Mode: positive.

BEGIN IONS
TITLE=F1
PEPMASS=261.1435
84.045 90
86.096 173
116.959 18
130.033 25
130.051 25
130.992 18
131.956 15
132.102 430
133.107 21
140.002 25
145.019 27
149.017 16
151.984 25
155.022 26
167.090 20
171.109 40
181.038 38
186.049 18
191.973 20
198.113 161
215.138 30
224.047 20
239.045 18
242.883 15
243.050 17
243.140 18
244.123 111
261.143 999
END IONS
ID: By mass alone: 132.102 C6H14NO2+, 86.096 C5H12N+, 84.045 C4H6NO+. Commonly read as 86.096 (leucine or isoleucine immonium), 84.045 (glutamate or glutamine fragment), though other structures fit. Formula: undetermined. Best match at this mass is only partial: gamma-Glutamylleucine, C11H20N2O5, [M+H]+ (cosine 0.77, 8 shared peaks). Elutes at 1.5 min.

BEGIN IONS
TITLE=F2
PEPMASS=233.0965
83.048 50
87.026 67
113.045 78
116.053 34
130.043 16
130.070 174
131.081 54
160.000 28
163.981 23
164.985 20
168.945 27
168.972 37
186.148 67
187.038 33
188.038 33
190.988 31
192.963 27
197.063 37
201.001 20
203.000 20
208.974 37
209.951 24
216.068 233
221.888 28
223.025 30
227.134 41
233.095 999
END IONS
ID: Ion formula C9H17N2O3S+; adduct and structure open. This scan alone may not settle the call. Elutes at 1.6 min.

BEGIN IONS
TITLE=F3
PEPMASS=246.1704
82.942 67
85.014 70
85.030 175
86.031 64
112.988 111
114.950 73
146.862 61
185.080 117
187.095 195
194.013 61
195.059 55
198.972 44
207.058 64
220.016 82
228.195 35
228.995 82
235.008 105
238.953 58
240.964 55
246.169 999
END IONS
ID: Tentative composition C12H24NO4+. This scan alone may not settle the call. Elutes at 1.6 min.

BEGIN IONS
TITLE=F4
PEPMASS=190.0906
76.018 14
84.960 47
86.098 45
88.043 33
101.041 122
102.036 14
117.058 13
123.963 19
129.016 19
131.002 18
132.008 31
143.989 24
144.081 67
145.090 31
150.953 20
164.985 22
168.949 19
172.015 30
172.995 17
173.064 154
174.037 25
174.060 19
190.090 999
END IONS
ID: Tentative composition C8H16NO2S+. This scan alone may not settle the call. Elutes at 1.6 min.

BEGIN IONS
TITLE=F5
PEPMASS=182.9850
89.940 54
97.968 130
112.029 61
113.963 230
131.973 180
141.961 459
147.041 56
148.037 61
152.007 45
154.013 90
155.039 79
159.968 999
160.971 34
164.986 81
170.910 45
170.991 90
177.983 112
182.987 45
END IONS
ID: Likely inorganic or metal-containing ion. Confidence 0.80. Elutes at 1.7 min.

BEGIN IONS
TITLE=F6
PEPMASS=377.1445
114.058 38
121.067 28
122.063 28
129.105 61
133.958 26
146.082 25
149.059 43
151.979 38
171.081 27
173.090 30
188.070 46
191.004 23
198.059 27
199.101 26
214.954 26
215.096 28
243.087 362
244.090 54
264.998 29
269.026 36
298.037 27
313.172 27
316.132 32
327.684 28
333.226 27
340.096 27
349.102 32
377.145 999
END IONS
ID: [M+H]+ of C17H20N4O6; best candidate, uncertain: Riboflavin, Cc1cc2nc3c(=O)[nH]c(=O)nc-3n(CC(O)C(O)C(O)CO)c2cc1C. Likely class: Pteridines and derivatives. This scan alone may not settle the call. Confidence 0.52. Elutes at 1.9 min.
Peak formulas, by exact mass: 146.082: C6H12NO3+ | 149.059: C7H7N3O+• | 171.081: C12H11O+ | 188.070: C9H8N4O+• | 377.145: C17H21N4O6+ (precursor)
Chance of each structure for C17H20N4O6 [M+H]+: Riboflavin, Cc1cc2nc3c(=O)[nH]c(=O)nc-3n(CC(O)C(O)C(O)CO)c2cc1C (52%) | Cc1ccc2c(nc3c(=O)[nH]c(=O)nc-3n2CC(O)C(O)C(O)CO)c1C (7%) | not listed (41%)

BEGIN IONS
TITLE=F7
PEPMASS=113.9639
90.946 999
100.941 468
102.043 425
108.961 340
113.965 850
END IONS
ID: Likely inorganic or metal-containing ion. Confidence 0.65. Elutes at 2.1 min.

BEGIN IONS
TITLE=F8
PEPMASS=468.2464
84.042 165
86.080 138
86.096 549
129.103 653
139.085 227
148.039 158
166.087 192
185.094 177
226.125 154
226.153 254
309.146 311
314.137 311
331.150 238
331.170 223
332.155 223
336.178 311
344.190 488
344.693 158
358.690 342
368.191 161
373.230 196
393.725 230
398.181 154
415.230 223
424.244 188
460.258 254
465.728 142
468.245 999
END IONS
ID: By mass alone: 129.103 C6H13N2O+, 86.096 C5H12N+. Commonly read as 86.096 (leucine or isoleucine immonium), though other structures fit. Formula: undetermined. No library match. Elutes at 2.1 min.

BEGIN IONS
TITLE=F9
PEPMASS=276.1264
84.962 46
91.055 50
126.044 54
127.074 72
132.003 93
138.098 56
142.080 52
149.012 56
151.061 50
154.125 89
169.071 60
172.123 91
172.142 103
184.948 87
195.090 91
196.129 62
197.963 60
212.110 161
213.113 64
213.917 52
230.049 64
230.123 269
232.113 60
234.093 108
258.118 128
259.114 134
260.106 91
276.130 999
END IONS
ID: Losses from the precursor: CH2O2 + H2O to 212.110. By mass alone: 91.055 C7H7+. Commonly read as 91.055 (benzyl or tropylium), though other structures fit. Formula: undetermined. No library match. Elutes at 2.3 min.

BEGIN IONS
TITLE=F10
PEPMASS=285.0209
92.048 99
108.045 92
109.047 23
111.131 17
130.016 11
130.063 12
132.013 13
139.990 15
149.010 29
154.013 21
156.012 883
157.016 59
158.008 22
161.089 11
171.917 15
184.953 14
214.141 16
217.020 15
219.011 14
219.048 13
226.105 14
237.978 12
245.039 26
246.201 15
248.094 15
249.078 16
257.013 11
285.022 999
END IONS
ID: [M+H]+ of C10H9ClN4O2S; best candidate, uncertain: Sulfachloropyridazine, Nc1ccc(S(=O)(=O)Nc2ccc(Cl)nn2)cc1. Confidence 0.59. Elutes at 2.3 min.
Peak formulas, by exact mass: 108.045: C6H6NO+ | 156.012: C6H6NO2S+ | 285.022: C10H10ClN4O2S+ (precursor)
Chance of each structure for C10H9ClN4O2S [M+H]+: Sulfachloropyridazine, Nc1ccc(S(=O)(=O)Nc2ccc(Cl)nn2)cc1 (59%) | Sulfaclozine, Nc1ccc(S(=O)(=O)Nc2cncc(Cl)n2)cc1 (4%) | not listed (37%)

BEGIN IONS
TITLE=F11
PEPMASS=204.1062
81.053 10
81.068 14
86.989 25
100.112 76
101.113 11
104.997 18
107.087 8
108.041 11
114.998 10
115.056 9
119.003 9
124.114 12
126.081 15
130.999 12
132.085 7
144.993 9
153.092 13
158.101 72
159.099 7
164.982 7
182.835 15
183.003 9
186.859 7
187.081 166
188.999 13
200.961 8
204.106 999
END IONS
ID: Tentative composition C9H18NO2S+. This spectrum alone may not be enough to confirm it. Elutes at 2.4 min.

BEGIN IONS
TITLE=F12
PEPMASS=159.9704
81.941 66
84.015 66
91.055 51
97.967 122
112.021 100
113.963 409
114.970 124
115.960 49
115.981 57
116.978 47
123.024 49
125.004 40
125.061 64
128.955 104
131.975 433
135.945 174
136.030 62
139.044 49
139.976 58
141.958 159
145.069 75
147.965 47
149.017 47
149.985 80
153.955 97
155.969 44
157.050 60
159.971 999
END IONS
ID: Likely inorganic or metal-containing ion. Confidence 0.65. Elutes at 2.5 min.

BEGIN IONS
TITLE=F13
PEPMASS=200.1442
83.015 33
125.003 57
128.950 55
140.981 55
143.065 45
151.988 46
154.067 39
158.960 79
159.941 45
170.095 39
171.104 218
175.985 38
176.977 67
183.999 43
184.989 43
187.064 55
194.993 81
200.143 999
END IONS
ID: Tentative composition C14H18N+. This scan alone may not settle the call. Elutes at 2.8 min.

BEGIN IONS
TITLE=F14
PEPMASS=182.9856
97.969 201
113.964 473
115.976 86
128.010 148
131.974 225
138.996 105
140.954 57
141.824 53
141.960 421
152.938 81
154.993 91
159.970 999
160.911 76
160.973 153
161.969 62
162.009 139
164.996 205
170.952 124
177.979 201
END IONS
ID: Likely inorganic or metal-containing ion. Confidence 0.80. Elutes at 2.9 min.

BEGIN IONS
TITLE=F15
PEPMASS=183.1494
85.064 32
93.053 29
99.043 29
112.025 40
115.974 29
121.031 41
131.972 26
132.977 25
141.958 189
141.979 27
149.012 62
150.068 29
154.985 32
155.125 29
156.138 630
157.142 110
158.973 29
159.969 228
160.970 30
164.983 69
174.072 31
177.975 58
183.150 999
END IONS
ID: Likely formula C10H18N2O ([M+H]+, ion C10H19N2O+). This scan alone may not settle the call. Confidence 0.86. Elutes at 3.0 min.
Peak formulas, by exact mass: 85.064: C5H9O+ loss of C5H10N2 | 156.138: C9H18NO+ loss of HCN | 183.150: C10H19N2O+ (precursor)

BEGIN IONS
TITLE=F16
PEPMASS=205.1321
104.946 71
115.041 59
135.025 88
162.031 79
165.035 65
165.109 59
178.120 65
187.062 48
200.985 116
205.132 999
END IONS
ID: Tentative composition C10H18N2NaO+. Another ion of the same compound would help confirm this. Elutes at 3.0 min.

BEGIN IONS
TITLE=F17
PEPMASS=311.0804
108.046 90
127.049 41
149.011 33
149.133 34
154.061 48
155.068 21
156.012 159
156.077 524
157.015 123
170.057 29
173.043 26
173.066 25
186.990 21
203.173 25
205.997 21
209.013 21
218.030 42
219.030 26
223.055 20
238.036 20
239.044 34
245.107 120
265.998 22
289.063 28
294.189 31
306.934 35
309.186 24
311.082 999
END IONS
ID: [M+H]+ of C12H14N4O4S; best candidate, uncertain: Sulfadoxine, COc1ncnc(NS(=O)(=O)c2ccc(N)cc2)c1OC. Likely class: Benzene and substituted derivatives. Confidence 0.56. Elutes at 3.2 min.
Peak formulas, by exact mass: 127.049: C5H7N2O2+ | 154.061: C6H8N3O2+ | 156.012: C6H6NO2S+ | 156.077: C6H10N3O2+ | 170.057: C6H8N3O3+ | 173.066: C5H9N4O3+ | 209.013: C7H5N4O2S+ | 311.082: C12H15N4O4S+ (precursor)
Chance of each structure for C12H14N4O4S [M+H]+: Sulfadoxine, COc1ncnc(NS(=O)(=O)c2ccc(N)cc2)c1OC (56%) | Sulfadimethoxine, COc1cc(NS(=O)(=O)c2ccc(N)cc2)nc(OC)n1 (29%) | sulphamoprine, COc1cc(OC)nc(NS(=O)(=O)c2ccc(N)cc2)n1 (5%) | not listed (10%)

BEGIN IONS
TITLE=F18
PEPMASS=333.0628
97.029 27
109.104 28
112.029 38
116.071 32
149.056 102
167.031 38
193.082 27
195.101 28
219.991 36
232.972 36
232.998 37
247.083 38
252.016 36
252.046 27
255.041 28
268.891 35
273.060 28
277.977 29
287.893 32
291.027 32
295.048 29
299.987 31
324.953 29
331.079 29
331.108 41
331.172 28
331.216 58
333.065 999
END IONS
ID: Ion formula C12H14N4NaO4S+; adduct and structure open. Another ion of the same compound would help confirm this. Elutes at 3.3 min.

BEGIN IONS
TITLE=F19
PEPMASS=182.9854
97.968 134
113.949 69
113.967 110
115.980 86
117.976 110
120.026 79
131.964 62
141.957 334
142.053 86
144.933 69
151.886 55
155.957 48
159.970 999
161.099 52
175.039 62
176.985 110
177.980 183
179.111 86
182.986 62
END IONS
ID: Likely inorganic or metal-containing ion. Confidence 0.80. Elutes at 3.3 min.

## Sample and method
Species: Mus musculus
Acquired on: Bruker impact HD (Q-TOF)
Preparation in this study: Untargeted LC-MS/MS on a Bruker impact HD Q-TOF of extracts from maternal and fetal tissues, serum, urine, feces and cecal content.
Time: embryonic day 17.5
Material: maternal small intestine
Data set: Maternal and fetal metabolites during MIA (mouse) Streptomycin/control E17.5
Tags: microbiome, fetomaternal, pregnancy, antibiotics
